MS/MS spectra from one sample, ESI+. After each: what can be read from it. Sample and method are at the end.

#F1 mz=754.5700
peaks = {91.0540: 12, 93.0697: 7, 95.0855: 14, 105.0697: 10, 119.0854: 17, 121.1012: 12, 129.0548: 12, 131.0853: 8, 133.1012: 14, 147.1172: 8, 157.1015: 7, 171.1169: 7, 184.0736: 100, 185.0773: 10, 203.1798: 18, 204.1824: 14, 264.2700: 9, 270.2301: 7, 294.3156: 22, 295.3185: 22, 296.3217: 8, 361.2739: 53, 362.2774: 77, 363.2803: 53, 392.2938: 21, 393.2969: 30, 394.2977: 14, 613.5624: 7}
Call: Fragments with one fitting formula: 171.1169 C13H15+, 157.1015 C12H13+, 147.1172 C11H15+, 133.1012 C10H13+, 131.0853 C10H11+, 129.0548 C6H9O3+, 121.1012 C9H13+, 119.0854 C9H11+, 105.0697 C8H9+, 95.0855 C7H11+, 93.0697 C7H9+, 91.0540 C7H7+. Retention time: 1315 s.

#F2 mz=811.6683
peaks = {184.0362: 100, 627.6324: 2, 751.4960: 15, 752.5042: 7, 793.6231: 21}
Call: Likely the lipid SM 42:3;O2 (C47H91N2O6P, [M+H]+). This scan alone may not settle the call. Estimated probability 0.79. Retention time: 1338 s.
Peak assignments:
184.0362 C4H11NO5P+

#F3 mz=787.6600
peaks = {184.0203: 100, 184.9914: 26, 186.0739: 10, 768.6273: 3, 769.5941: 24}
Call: Tentative composition C45H90N2O6P+. What was isolated is the M+2 isotope of that ion. Retention time: 1341 s.

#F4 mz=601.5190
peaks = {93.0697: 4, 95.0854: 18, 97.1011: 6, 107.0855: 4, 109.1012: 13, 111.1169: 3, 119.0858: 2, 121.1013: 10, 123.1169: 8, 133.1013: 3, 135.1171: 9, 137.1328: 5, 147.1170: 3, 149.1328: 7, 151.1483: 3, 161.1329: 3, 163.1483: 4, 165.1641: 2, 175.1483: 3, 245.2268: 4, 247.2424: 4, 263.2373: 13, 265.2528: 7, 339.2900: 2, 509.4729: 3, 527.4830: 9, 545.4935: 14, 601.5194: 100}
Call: Tentative composition C39H69O4+. Estimated probability 0.85. Retention time: 1342 s.
Peak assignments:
93.0697 C7H9+
95.0854 C7H11+
97.1011 C7H13+
107.0855 C8H11+
109.1012 C8H13+
111.1169 C8H15+
119.0858 C9H11+
121.1013 C9H13+
123.1169 C9H15+
133.1013 C10H13+
135.1171 C10H15+
137.1328 C10H17+
147.1170 C11H15+
149.1328 C11H17+
151.1483 C11H19+
161.1329 C12H17+
163.1483 C12H19+
165.1641 C12H21+
175.1483 C13H19+
245.2268 C18H29+
247.2424 C18H31+
263.2373 C18H31O+
265.2528 C18H33O+
339.2900 C21H39O3+
509.4729 C36H61O+
527.4830 C36H63O2+
545.4935 C36H65O3+
601.5194 C39H69O4+ precursor

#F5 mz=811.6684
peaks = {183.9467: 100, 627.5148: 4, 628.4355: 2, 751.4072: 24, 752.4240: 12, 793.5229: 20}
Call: Tentative composition C47H92N2O6P+. This scan alone may not settle the call. Much of the strong signal is not assigned to this ion. Retention time: 1349 s.

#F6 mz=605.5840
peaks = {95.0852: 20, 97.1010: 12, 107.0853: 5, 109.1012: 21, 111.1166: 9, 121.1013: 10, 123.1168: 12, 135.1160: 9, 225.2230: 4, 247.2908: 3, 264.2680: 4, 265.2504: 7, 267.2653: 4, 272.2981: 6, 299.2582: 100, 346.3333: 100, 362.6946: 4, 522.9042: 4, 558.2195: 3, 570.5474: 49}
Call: Neutral losses: H2O + NH3 to 570.5474. Fragments with one fitting formula: 123.1168 C9H15+, 121.1013 C9H13+, 111.1166 C8H15+, 109.1012 C8H13+, 97.1010 C7H13+, 95.0852 C7H11+. Retention time: 1351 s.

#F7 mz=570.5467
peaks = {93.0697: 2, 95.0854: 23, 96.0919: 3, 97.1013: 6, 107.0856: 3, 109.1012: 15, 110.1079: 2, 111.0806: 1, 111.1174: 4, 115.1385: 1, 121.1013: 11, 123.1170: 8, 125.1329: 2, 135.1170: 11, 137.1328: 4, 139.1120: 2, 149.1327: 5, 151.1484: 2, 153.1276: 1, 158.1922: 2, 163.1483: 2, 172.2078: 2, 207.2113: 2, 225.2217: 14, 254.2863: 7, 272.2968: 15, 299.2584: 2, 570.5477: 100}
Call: Fragments with one fitting formula: 163.1483 C12H19+, 153.1276 C10H17O+, 151.1484 C11H19+, 149.1327 C11H17+, 139.1120 C9H15O+, 137.1328 C10H17+, 135.1170 C10H15+, 125.1329 C9H17+, 123.1170 C9H15+, 121.1013 C9H13+, 111.1174 C8H15+, 111.0806 C7H11O+, 109.1012 C8H13+, 107.0856 C8H11+, 97.1013 C7H13+, 95.0854 C7H11+, 93.0697 C7H9+. Retention time: 1352 s.

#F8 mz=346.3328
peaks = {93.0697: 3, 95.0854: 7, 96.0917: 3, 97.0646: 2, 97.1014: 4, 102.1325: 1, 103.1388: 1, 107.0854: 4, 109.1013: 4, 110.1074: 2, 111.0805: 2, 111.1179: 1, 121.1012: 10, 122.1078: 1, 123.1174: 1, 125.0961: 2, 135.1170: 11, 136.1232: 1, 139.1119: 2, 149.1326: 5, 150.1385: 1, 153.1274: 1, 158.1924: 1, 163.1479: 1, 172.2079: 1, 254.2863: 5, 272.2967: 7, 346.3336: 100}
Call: Fragments with one fitting formula: 139.1119 C9H15O+, 135.1170 C10H15+, 125.0961 C8H13O+, 123.1174 C9H15+, 121.1012 C9H13+, 111.0805 C7H11O+, 109.1013 C8H13+, 107.0854 C8H11+, 97.1014 C7H13+, 95.0854 C7H11+, 93.0697 C7H9+. Retention time: 1356 s.

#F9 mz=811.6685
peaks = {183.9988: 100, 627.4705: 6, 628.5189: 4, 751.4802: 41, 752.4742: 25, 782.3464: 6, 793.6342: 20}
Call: Tentative composition C47H92N2O6P+. This scan alone may not settle the call. Retention time: 1358 s.

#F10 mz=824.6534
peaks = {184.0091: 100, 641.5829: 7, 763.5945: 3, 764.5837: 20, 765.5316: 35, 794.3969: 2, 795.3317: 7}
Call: Tentative composition C48H91NO7P+. This scan alone may not settle the call. Retention time: 1361 s.

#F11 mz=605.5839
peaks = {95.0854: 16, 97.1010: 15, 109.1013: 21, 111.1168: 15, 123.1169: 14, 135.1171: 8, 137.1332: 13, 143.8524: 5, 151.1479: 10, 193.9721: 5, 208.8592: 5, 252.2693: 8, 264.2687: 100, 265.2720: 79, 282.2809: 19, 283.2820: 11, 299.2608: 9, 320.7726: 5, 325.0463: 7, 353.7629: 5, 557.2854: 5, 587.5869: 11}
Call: Reads as inorganic or metal-containing ion. This scan alone may not settle the call. Estimated probability 0.78. Retention time: 1362 s.

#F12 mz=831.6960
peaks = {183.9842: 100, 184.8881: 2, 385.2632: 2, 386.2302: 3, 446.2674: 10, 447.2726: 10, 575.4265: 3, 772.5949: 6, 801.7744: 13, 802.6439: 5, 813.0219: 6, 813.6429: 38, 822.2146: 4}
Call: Tentative composition C47H96N2O7P+. This scan alone may not settle the call. Much of the strong signal is not assigned to this ion. Retention time: 1365 s.

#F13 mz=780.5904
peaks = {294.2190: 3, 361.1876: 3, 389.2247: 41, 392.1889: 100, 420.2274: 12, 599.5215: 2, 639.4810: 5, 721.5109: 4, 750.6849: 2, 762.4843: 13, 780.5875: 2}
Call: Tentative composition C45H83NO7P+. This scan alone may not settle the call. Estimated probability 0.72. Retention time: 1371 s.
Peak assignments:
389.2247 C23H34O3P+
780.5875 C45H83NO7P+ precursor

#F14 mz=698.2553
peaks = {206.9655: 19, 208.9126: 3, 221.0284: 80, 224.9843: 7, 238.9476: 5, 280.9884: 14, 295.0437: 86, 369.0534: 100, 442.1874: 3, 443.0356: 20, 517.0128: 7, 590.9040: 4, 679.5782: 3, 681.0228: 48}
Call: Reads as siloxane background ion. This scan alone may not settle the call. Estimated probability 0.93. Retention time: 1379 s.

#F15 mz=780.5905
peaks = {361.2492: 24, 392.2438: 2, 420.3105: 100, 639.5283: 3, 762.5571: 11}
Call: Tentative composition C45H83NO7P+. This scan alone may not settle the call. Estimated probability 0.63. Retention time: 1382 s.
Peak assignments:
361.2492 C19H38O4P+
420.3105 C25H42NO4+
762.5571 C45H79O7P+•

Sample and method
Species: Homo sapiens
MS platform: LTQ Velos ETD
Study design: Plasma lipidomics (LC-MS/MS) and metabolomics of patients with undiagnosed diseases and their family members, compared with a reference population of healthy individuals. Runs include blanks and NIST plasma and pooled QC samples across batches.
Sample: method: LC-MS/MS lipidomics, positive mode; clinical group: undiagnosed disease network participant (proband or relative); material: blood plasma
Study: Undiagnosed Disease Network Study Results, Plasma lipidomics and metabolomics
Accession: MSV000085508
